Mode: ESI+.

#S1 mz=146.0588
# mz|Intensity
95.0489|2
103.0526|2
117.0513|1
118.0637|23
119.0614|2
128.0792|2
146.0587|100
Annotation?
The ion is C9H8NO+. A better scan would help confirm this. Retention 1.0 min.
Assigned peaks: 103.0526: C8H7+ (loss of HNCO); 118.0637: C8H8N+ (loss of CO); 146.0587: C9H8NO+ precursor

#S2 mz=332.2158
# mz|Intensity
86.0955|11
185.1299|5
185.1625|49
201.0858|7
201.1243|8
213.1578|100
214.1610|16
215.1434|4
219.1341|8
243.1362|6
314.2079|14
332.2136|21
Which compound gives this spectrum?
C15H30N3O5+; most likely C15H29N3O5 as [M+H]+. No structure assigned. Class: Polypeptides. A better scan would help confirm this. Retention 1.1 min.
Assigned peaks: 86.0955: C5H12N+; 185.1299: C9H17N2O2+; 185.1625: C10H21N2O+; 201.0858: C8H13N2O4+; 201.1243: C9H17N2O3+; 213.1578: C11H21N2O2+; 219.1341: C9H19N2O4+; 314.2079: C15H28N3O4+ (loss of H2O); 332.2136: C15H30N3O5+ precursor
Possible structures for C15H29N3O5 [M+H]+ (probability): 0.21 Ile-Val-Thr, CCC(C)C(N)C(=O)NC(C(=O)NC(C(=O)O)C(C)O)C(C)C; 0.17 Leu-Val-Thr, CC(C)CC(N)C(=O)NC(C(=O)NC(C(=O)O)C(C)O)C(C)C; 0.62 something else

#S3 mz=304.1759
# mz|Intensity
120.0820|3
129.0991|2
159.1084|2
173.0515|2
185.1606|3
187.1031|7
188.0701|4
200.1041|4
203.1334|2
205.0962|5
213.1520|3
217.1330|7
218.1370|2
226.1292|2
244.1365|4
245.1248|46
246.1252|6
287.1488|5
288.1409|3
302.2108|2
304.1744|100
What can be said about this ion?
Likely N=C(N)NCCCC1NC(=O)C(Cc2ccccc2)NC1=O or a close isomer (C15H21N5O2, [M+H]+). Class: Carboxylic acids and derivatives. A better scan would help confirm this. Retention 1.1 min.
Assigned peaks: 120.0820: C8H10N+; 188.0701: C11H10NO2+; 205.0962: C11H13N2O2+ (loss of C4H9N3); 217.1330: C13H17N2O+ (loss of C2H5N3O); 226.1292: C9H16N5O2+ (loss of C6H6); 246.1252: C13H16N3O2+ (loss of C2H6N2); 287.1488: C15H19N4O2+ (loss of NH3); 304.1744: C15H22N5O2+ precursor
Possible structures for C15H21N5O2 [M+H]+ (probability): 0.71 N=C(N)NCCCC1NC(=O)C(Cc2ccccc2)NC1=O; 0.29 something else

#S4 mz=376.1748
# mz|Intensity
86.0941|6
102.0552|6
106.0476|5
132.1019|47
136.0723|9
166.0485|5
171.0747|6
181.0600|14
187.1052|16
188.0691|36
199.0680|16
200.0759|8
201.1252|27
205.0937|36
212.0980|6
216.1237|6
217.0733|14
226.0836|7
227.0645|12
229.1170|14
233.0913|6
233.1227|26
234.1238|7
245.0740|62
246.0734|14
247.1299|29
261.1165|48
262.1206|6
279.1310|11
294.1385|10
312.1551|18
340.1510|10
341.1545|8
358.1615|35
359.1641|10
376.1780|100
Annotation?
Losses from the precursor: C5H7NO3 to 247.1299. Fragments with one fitting formula: 102.0552 C4H8NO2+. Retention 1.1 min.

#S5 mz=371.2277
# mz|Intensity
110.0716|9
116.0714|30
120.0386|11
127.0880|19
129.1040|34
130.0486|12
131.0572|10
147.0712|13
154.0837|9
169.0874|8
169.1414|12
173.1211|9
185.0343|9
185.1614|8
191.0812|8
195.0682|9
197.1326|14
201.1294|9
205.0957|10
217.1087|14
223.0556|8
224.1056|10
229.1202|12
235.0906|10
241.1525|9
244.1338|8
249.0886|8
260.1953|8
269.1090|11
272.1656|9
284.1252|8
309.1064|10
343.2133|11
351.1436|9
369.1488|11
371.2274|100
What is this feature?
Tentative composition C17H31N4O5+. A better scan would help confirm this. Retention 1.1 min.
Assigned peaks: 110.0716: C5H8N3+; 116.0714: C5H10NO2+; 127.0880: C6H11N2O+; 130.0486: C5H8NO3+; 154.0837: C3H12N3O4+; 169.0874: C9H13O3+; 191.0812: C10H11N2O2+; 197.1326: C15H17+; 201.1294: C14H17O+; 217.1087: C10H17O5+; 224.1056: C15H14NO+; 244.1338: C15H18NO2+; 260.1953: C12H26N3O3+; 284.1252: C12H18N3O5+ (loss of C5H13N); 371.2274: C17H31N4O5+ precursor

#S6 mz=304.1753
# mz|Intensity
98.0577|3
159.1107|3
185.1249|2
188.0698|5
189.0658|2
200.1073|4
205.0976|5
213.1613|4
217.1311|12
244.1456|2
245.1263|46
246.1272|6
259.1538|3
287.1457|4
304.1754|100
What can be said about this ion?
Likely N=C(N)NCCCC1NC(=O)C(Cc2ccccc2)NC1=O or a close isomer (C15H21N5O2, [M+H]+). Class: Carboxylic acids and derivatives. Retention 1.1 min.
Assigned peaks: 188.0698: C11H10NO2+; 189.0658: C10H9N2O2+; 200.1073: C13H14NO+; 205.0976: C11H13N2O2+ (loss of C4H9N3); 244.1456: C14H18N3O+ (loss of CH4N2O); 245.1263: C14H17N2O2+ (loss of CH5N3); 259.1538: C14H19N4O+ (loss of CH3NO); 304.1754: C15H22N5O2+ precursor
Possible structures for C15H21N5O2 [M+H]+ (probability): 0.71 N=C(N)NCCCC1NC(=O)C(Cc2ccccc2)NC1=O; 0.29 something else

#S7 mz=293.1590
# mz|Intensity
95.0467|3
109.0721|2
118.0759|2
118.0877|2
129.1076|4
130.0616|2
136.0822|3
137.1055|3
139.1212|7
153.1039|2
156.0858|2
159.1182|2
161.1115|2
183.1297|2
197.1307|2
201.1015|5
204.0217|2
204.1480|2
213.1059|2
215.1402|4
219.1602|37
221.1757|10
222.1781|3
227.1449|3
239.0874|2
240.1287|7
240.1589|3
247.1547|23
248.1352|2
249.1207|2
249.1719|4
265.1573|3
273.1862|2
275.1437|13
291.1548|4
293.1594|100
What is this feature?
Tentative composition C14H21N4O3+. A better scan would help confirm this. Retention 1.2 min.
Assigned peaks: 118.0877: C5H12NO2+; 130.0616: C4H8N3O2+; 137.1055: C8H13N2+; 139.1212: C8H15N2+; 153.1039: C8H13N2O+; 159.1182: C12H15+; 201.1015: C12H13N2O+ (loss of C2H8N2O2); 204.1480: C12H18N3+ (loss of C2H3NO3); 215.1402: C10H19N2O3+ (loss of C4H2N2); 219.1602: C12H19N4+ (loss of C2H2O3); 221.1757: C12H21N4+ (loss of C2O3); 247.1547: C13H19N4O+ (loss of CH2O2); 249.1207: C13H17N2O3+ (loss of CH4N2); 249.1719: C13H21N4O+ (loss of CO2)

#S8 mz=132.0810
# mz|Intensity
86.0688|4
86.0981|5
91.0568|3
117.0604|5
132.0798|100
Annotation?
Tentative composition C9H10N+. Retention 1.2 min.

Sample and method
Species: Staphylococcus lugdunensis
Instrument: maXis
Medium: Tryptic Soy Broth
Material: bacterial culture supernatant extract
Setting: healthy human skin isolate
Extract: methanol
Study: Staphylococcus healthy skin isolates
